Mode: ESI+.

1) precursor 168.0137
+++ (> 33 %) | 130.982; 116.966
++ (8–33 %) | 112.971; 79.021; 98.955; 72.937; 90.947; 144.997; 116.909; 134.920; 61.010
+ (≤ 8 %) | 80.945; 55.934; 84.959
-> Reads as inorganic or metal-containing ion. Confidence 0.80. Observed at 1.2 min.

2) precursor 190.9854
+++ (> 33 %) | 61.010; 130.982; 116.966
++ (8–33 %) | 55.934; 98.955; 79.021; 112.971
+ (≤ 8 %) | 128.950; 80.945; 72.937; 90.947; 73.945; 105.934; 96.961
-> Reads as inorganic or metal-containing ion. Confidence 0.80. Observed at 1.3 min.

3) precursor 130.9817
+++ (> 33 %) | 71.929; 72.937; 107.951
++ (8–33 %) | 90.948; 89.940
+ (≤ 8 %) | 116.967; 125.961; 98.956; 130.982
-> Reads as inorganic or metal-containing ion. Confidence 0.80. Observed at 1.6 min.

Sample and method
This injection: run type: blank; method: Orbitrap ID-X, LC-MS/MS
Title: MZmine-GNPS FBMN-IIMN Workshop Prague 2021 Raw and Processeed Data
